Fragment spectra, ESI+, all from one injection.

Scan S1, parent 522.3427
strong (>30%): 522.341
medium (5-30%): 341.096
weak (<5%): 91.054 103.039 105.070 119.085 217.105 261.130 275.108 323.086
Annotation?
Low-mass fragments fit 119.085 C9H11+, 103.039 C4H7O3+, 91.054 C7H7+. No formula scored well. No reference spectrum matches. Retention time: 8.6 min.

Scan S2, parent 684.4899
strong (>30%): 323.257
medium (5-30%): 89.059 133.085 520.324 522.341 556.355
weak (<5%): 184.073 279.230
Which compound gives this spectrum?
Low-mass fragments fit 89.059 C4H9O2+. No formula scored well. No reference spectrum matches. Retention time: 8.8 min.

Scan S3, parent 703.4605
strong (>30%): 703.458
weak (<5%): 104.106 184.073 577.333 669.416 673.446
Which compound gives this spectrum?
Neutral losses: CH2O to 673.446. Low-mass fragments fit 104.106 C5H14NO+. No formula scored well. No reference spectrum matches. Retention time: 9.2 min.

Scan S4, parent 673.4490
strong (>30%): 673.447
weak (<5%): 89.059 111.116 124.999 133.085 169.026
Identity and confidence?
Likely formula C34H66O11 ([M+Na]+, ion C34H66NaO11+). This ion alone may not settle the call. Estimated probability 0.76. Retention time: 9.6 min.
Fragment ions: 673.447 C34H66NaO11+ precursor; 111.116 C8H15+; 89.059 C4H9O2+

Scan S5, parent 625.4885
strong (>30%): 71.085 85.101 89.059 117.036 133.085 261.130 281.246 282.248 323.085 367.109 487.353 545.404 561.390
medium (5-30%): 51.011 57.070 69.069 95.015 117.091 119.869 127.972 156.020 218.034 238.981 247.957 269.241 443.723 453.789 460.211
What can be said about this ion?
Best ion formula, uncertain: C33H69O10+. Retention time: 10.5 min.

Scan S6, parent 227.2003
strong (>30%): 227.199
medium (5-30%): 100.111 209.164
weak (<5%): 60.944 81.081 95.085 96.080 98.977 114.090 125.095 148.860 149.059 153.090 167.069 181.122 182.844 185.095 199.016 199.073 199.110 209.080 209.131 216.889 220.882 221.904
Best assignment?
Best ion formula, uncertain: C14H27O2+. The call may need more than this one scan. Retention time: 14.8 min.

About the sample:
Source given for the study: environmental samples
Mass spectrometer: LTQ Orbitrap Elite
Material: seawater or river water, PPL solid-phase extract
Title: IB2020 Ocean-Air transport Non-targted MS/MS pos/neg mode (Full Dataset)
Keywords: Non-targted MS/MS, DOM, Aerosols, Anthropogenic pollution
